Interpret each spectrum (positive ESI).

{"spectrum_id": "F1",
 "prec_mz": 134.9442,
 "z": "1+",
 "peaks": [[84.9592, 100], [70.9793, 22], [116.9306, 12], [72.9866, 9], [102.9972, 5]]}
Likely inorganic or metal-containing ion. It comes off at 3.8 min.

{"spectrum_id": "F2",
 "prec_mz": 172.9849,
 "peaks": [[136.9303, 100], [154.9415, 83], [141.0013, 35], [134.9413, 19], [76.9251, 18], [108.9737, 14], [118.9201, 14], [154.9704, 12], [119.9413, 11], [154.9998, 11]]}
Likely inorganic or metal-containing ion. It comes off at 3.8 min.

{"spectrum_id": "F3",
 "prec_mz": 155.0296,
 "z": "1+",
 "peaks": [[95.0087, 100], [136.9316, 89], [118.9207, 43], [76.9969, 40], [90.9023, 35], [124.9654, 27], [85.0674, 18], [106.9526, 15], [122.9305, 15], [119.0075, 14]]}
Likely inorganic or metal-containing ion. This scan alone may not settle the call. It comes off at 3.8 min.

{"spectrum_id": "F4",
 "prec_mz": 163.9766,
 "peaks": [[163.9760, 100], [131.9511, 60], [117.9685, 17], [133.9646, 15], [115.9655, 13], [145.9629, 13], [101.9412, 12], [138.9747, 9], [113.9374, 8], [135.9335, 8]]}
Likely inorganic or metal-containing ion. This scan alone may not settle the call. It comes off at 3.9 min.

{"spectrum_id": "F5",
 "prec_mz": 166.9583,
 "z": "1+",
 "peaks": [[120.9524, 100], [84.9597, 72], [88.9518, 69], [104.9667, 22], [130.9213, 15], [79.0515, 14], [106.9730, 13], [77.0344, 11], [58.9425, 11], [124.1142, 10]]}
Likely inorganic or metal-containing ion. It comes off at 4.0 min.

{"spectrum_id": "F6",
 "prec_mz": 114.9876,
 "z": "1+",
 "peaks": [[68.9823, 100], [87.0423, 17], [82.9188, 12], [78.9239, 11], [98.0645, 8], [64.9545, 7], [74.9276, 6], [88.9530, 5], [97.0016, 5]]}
Likely inorganic or metal-containing ion. It comes off at 4.0 min.

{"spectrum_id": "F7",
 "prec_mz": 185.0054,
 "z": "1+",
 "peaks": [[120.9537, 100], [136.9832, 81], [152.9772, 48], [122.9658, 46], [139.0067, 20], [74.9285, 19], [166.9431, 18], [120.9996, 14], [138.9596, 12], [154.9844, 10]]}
Likely inorganic or metal-containing ion. It comes off at 4.0 min.

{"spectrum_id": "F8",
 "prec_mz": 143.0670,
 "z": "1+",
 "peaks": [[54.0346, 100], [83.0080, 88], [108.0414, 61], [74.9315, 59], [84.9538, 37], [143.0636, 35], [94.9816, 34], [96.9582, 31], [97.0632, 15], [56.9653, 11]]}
Best ion formula, uncertain: C3H7N6O+. Some main peaks are unassigned, so the spectrum may be mixed. It comes off at 4.0 min.

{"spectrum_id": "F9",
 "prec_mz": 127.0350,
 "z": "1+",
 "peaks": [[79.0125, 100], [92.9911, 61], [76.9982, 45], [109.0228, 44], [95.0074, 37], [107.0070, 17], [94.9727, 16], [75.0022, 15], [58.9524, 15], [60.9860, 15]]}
Reads as magnesium adduct ion (MgC3H7N2O2+). It comes off at 4.1 min.

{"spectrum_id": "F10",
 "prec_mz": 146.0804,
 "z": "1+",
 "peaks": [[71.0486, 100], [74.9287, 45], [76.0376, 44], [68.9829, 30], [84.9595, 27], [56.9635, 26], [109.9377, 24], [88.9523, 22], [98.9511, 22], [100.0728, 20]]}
C6H12NO3+; most likely C6H11NO3 as [M+H]+. No structure assigned. Some main peaks are unassigned, so the spectrum may be mixed. It comes off at 4.1 min.

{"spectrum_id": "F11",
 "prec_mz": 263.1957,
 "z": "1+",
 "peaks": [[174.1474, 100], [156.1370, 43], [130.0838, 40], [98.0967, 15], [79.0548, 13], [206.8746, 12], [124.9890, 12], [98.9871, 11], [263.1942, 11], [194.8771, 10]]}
Best ion formula, uncertain: C12H27N2O4+. This scan alone may not settle the call. It comes off at 4.1 min.
Ranked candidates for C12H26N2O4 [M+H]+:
- 1,4,10,13-Tetraoxa-7,16-diazacyclooctadecane, C1COCCOCCNCCOCCOCCN1 (0.19)
- not listed (0.81)
Peaks:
- m/z 263.1942 precursor
- m/z 174.1474 C9H20NO2+ loss of C3H7NO2
- m/z 156.1370 C9H18NO+
- m/z 98.0967 C6H12N+
- m/z 79.0548 C6H7+

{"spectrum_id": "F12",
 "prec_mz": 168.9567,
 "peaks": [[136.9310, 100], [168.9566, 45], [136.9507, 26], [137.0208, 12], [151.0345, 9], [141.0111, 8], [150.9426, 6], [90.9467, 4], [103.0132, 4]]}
Likely inorganic or metal-containing ion. It comes off at 4.1 min.

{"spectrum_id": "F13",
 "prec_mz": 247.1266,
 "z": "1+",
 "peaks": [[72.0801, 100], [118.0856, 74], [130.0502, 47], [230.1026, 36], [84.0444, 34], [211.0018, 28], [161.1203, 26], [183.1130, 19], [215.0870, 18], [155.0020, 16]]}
C10H19N2O5+; most likely C10H18N2O5 as [M+H]+. No structure assigned. Likely class: Carboxylic acids and derivatives. It comes off at 4.1 min.
Ranked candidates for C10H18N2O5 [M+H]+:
- gamma-glutamylvaline, CC(C)C(NC(=O)CCC(N)C(=O)O)C(=O)O (0.30)
- 2-amino-5-[[(1S)-1-carboxybutyl]amino]-5-oxopentanoic acid, CCCC(NC(=O)CCC(N)C(=O)O)C(=O)O (0.27)
- not listed (0.43)
Peaks:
- m/z 230.1026 C10H16NO5+ loss of NH3
- m/z 183.1130 C9H15N2O2+ loss of CH2O2 + H2O
- m/z 130.0502 C5H8NO3+
- m/z 118.0856 C5H12NO2+
- m/z 84.0444 C4H6NO+
- m/z 72.0801 C4H10N+

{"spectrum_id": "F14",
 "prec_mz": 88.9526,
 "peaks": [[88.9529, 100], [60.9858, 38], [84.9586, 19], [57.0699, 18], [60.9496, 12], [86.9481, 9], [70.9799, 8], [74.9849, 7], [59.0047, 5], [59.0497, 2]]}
Likely inorganic or metal-containing ion. It comes off at 4.1 min.

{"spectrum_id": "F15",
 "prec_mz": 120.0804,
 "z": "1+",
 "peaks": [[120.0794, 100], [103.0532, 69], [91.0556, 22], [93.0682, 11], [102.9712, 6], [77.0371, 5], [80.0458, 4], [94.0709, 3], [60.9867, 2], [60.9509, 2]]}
Ion formula C8H10N+; adduct and structure open. This scan alone may not settle the call. It comes off at 4.1 min.
Peaks:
- m/z 120.0794 precursor
- m/z 103.0532 C8H7+ loss of NH3

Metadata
Organism or sample type: Mus musculus
MS platform: 6545 Q-TOF LC/MS
This injection: extract: chloroform-methanol-water (1:3:1); latitude and longitude as deposited: 40.00 N, 83.02 W; health: ARDS; material: bronchoalveolar lavage fluid; treatment: ARDS, engineered EVs (IL4)
Project: Untargeted metabolomics of mice BALF (treatment of ARDS with EVs) (POS mode 1E4 1E3)
